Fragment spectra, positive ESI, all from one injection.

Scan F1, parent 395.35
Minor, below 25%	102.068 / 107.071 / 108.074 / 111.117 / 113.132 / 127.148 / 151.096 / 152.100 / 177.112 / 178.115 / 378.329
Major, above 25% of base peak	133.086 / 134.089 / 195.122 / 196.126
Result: Small ions: 133.086 C6H13O3+, 107.071 C4H11O3+. Formula: undetermined. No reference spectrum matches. Eluted at 6.1 min.

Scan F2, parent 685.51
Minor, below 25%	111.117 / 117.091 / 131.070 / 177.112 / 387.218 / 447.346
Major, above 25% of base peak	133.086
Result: Small ions: 133.086 C6H13O3+, 131.070 C6H11O3+, 117.091 C6H13O2+. Formula: undetermined. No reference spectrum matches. Eluted at 6.1 min.

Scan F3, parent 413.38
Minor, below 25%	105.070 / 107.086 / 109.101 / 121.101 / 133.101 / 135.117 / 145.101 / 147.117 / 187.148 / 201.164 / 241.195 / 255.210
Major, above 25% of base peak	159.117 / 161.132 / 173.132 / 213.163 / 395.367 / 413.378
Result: Small ions: 173.132 C13H17+, 161.132 C12H17+, 159.117 C12H15+, 147.117 C11H15+, 145.101 C11H13+, 135.117 C10H15+, 133.101 C10H13+, 109.101 C8H13+, 107.086 C8H11+, 105.070 C8H9+. Formula: undetermined. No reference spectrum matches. Eluted at 6.1 min.

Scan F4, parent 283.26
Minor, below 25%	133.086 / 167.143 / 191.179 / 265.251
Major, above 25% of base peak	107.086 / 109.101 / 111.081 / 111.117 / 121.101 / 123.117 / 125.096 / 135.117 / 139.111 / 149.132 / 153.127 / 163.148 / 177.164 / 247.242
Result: Formula: undetermined. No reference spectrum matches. Eluted at 6.2 min.

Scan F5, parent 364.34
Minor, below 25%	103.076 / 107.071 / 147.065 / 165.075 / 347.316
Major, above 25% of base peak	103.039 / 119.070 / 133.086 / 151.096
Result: Small ions: 147.065 C6H11O4+, 133.086 C6H13O3+, 119.070 C5H11O3+, 107.071 C4H11O3+, 103.076 C5H11O2+, 103.039 C4H7O3+. Formula: undetermined. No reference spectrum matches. Eluted at 6.2 min.

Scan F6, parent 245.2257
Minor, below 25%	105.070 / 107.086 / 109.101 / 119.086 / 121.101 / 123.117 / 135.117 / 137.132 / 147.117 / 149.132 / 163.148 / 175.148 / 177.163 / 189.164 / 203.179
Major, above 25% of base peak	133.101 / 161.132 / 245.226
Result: Small ions: 163.148 C12H19+, 161.132 C12H17+, 149.132 C11H17+, 147.117 C11H15+, 137.132 C10H17+, 135.117 C10H15+, 133.101 C10H13+, 123.117 C9H15+, 119.086 C9H11+, 109.101 C8H13+, 107.086 C8H11+, 105.070 C8H9+. Formula: undetermined. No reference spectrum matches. Eluted at 6.2 min.

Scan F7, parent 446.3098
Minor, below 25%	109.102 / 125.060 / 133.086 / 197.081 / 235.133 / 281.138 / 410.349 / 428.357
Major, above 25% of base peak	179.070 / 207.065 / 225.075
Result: Small ions: 133.086 C6H13O3+, 125.060 C7H9O2+. Formula: undetermined. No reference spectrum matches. Eluted at 6.3 min.

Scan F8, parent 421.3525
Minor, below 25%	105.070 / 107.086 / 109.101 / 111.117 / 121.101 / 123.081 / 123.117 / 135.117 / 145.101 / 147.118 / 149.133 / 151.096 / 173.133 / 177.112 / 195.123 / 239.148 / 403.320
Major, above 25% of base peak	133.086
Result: Small ions: 149.133 C11H17+, 133.086 C6H13O3+, 123.117 C9H15+, 109.101 C8H13+. Formula: undetermined. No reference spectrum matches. Eluted at 6.3 min.

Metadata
The study covers: Homo sapiens, Felis catus
Acquired on: qExactive
Preparation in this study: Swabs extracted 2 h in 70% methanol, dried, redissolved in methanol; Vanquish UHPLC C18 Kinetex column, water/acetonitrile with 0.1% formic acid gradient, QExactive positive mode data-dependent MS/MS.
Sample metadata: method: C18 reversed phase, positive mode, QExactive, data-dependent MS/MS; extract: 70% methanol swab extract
Title: Fermentation Festival Samples GNPS
Keywords: Fermentation
